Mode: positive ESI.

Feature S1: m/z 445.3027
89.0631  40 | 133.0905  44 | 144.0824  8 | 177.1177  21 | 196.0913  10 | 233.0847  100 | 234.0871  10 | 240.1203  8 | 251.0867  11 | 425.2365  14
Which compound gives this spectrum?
Composition C21H41N4O6+; not identified further. A better scan would help confirm this. RT 3.8 min.

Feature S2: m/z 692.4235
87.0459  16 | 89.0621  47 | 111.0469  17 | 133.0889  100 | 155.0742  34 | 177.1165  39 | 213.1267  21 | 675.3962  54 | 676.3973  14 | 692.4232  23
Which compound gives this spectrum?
Mass differences fit NH3 to 675.3962. Small ions: 87.0459 C4H7O2+. RT 3.4 min.

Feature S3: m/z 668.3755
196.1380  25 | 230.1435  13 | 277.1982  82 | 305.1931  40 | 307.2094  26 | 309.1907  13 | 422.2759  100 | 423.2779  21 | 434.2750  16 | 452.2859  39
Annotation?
Ranked ion formulas (unconfirmed): C31H59NO12P+, score 0.13. RT 3.1 min.

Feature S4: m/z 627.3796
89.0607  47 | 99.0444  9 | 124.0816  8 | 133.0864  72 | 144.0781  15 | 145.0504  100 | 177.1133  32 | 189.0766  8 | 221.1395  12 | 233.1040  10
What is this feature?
Small ions: 89.0607 C4H9O2+. Possible markers: 89.0607 (polyethylene glycol unit). RT 4.2 min.

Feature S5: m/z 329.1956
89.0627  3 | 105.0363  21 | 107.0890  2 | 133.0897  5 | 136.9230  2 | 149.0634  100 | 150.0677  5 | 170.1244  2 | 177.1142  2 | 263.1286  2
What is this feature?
Ion formula probably C17H29O6+. Another ion of the same compound would help confirm this. Much of the strong signal is not assigned to this ion. RT 3.5 min.

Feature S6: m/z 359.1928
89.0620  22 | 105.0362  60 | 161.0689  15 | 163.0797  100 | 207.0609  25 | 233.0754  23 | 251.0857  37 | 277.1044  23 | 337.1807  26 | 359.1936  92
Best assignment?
Ion formula probably C20H27N2O4+. A better scan would help confirm this. Much of the strong signal is not assigned to this ion. RT 3.6 min.

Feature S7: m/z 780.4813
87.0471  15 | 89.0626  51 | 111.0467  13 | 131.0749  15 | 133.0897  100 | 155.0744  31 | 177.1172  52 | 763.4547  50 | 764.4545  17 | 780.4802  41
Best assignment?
Mass differences fit NH3 to 763.4547. RT 3.6 min.

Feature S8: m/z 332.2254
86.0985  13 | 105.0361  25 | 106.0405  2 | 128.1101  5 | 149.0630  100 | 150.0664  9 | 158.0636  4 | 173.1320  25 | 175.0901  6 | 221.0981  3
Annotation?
Ranked ion formulas (unconfirmed): C17H34NO3S+, score 0.64. Top candidate: [M+H]+ of C17H33NO3S. If C17H34NO3S+: peaks explained: 173.1320 C13H17+, 158.0636 C7H12NOS+, 149.0630 C6H13O2S+, 105.0361 C4H9OS+. RT 3.1 min.

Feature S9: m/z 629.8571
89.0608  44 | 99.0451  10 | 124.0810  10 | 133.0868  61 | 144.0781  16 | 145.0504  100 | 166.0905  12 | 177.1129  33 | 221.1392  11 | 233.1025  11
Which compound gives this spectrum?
Small ions: 89.0608 C4H9O2+. Possible markers: 89.0608 (polyethylene glycol unit). RT 4.2 min.

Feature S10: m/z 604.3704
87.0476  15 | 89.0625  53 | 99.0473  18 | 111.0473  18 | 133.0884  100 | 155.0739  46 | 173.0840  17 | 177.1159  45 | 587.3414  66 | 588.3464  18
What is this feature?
Mass differences fit NH3 to 587.3414. RT 3.3 min.

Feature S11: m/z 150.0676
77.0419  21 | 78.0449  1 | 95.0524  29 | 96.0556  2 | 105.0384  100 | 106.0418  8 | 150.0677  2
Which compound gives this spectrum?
Ion formula probably C7H8N3O+. A better scan would help confirm this. Much of the strong signal is not assigned to this ion. RT 3.7 min.

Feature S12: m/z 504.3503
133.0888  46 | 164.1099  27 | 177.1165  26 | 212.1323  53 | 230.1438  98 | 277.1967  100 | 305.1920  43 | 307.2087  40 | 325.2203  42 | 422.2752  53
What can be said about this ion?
No annotation. RT 3.1 min.

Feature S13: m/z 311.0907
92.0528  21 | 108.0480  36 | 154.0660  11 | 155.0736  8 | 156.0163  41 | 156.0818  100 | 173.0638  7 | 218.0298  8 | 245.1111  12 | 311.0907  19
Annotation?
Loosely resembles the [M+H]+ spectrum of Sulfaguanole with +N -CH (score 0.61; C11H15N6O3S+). RT 3.9 min.

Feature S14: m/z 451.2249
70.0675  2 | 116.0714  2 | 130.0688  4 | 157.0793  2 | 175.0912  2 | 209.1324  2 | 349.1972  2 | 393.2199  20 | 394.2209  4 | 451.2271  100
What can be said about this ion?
Small ions: 116.0714 C5H10NO2+. RT 3.0 min.

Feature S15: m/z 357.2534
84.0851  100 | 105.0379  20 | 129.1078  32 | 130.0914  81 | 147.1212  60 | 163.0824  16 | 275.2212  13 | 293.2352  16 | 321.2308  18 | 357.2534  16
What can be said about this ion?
Mass differences fit 2 H2O to 321.2308, CH2O2 + H2O to 293.2352. RT 4.2 min.

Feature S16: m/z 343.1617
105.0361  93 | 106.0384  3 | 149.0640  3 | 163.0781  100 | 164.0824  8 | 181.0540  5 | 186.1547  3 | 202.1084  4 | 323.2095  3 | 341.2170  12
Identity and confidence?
Ion formula probably C19H23N2O4+. A better scan would help confirm this. Much of the strong signal is not assigned to this ion. RT 2.9 min.

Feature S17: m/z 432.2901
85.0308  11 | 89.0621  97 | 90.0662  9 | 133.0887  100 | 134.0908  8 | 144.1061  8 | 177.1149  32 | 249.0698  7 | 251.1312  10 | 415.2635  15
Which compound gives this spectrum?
Ion formula probably C24H38N3O4+. A better scan would help confirm this. RT 3.0 min.
Peaks: 251.1312 C14H19O4+ loss of C10H19N3; 415.2635 C24H35N2O4+ loss of NH3

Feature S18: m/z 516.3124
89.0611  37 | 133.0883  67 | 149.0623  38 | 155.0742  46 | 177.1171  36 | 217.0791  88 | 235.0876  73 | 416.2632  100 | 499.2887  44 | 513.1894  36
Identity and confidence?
Mass differences fit NH3 to 499.2887. Small ions: 89.0611 C4H9O2+. Possible markers: 89.0611 (polyethylene glycol unit). Ranked ion formulas (unconfirmed): C25H46N3O6S+, score 0.17. RT 3.1 min.

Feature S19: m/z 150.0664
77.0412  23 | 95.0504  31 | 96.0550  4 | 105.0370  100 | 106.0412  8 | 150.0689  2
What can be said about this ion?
Ion C7H8N3O+, likely [M+H]+ of C7H7N3O; structure open. Much of the strong signal is not assigned to this ion. RT 2.9 min.

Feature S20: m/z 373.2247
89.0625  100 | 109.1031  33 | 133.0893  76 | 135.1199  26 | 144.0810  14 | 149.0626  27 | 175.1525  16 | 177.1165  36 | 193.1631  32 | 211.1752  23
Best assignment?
Ion formula probably C19H33O7+. Much of the strong signal is not assigned to this ion. RT 3.6 min.

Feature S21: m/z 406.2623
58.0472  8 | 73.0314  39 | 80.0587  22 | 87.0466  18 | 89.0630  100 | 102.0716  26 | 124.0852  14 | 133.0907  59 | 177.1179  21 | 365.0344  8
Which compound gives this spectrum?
Ion formula probably C23H36NO5+. A better scan would help confirm this. Much of the strong signal is not assigned to this ion. RT 3.7 min.

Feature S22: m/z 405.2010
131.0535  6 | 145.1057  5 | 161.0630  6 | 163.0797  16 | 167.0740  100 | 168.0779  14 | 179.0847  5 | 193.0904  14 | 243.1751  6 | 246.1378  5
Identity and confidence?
Ion formula probably C21H29N2O6+. Another ion of the same compound would help confirm this. RT 3.5 min.
Peaks: 179.0847 C14H11+; 243.1751 C17H23O+ loss of C4H6N2O5

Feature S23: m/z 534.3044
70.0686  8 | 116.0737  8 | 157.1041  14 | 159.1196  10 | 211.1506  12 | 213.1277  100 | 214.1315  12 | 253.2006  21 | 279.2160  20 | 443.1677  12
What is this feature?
Ion formula probably C25H40N7O6+. RT 3.4 min.
Peaks: 213.1277 C15H17O+
Possible structures for C25H39N7O6 [M+H]+ (probability): CCC(C)C(NC(=O)C(C)NC(=O)C(N)Cc1cnc[nH]1)C(=O)N1CCCC1C(=O)N1CCCC1C(=O)O (in silico), p=0.11; none of these, p=0.89

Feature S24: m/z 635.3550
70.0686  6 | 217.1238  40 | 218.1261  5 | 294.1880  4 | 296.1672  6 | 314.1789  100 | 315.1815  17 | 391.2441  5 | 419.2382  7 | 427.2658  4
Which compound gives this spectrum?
Ranked ion formulas (unconfirmed): C33H51N2O10+, score 0.54. Top candidate: [M+H]+ of C33H50N2O10. If C33H51N2O10+: assigned ions: 419.2382 C19H35N2O8+, 296.1672 C19H22NO2+, 294.1880 C20H24NO+, 217.1238 C14H17O2+. RT 3.2 min.

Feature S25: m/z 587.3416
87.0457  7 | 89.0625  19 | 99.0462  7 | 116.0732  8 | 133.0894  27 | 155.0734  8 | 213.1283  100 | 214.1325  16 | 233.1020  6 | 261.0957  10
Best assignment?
Small ions: 87.0457 C4H7O2+. RT 3.3 min.

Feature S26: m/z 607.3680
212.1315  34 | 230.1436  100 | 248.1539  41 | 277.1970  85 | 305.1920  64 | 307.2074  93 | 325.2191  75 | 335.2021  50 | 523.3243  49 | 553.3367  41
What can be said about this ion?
Mass differences fit 3 H2O to 553.3367. Ranked ion formulas (unconfirmed): C34H57O5P2+, score 0.56. Top candidate: [M+H]+ of C34H56O5P2. If C34H57O5P2+: main product ions: 305.1920 C22H25O+, 277.1970 C21H25+. RT 2.8 min.

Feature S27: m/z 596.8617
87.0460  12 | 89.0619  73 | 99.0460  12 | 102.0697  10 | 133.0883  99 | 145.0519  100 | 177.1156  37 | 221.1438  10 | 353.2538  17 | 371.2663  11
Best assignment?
Small ions: 99.0460 C5H7O2+, 87.0460 C4H7O2+. RT 4.2 min.

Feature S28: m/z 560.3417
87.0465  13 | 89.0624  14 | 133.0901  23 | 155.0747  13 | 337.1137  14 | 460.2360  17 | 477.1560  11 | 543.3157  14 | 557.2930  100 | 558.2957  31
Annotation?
Mass differences fit NH3 to 543.3157. RT 3.2 min.

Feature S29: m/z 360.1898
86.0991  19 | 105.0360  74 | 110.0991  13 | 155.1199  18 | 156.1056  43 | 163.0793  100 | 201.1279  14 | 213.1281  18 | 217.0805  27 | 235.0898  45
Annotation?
Ion formula probably C19H26N3O4+. A better scan would help confirm this. Much of the strong signal is not assigned to this ion. RT 3.1 min.

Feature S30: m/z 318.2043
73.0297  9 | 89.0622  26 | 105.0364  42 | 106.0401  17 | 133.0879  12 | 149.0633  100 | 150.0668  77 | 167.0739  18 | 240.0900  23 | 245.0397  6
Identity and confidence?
Composition C19H28NO3+; not identified further. Much of the strong signal is not assigned to this ion. RT 3.5 min.

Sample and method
Organism: Homo sapiens
Mass spectrometer: maXis
Preparation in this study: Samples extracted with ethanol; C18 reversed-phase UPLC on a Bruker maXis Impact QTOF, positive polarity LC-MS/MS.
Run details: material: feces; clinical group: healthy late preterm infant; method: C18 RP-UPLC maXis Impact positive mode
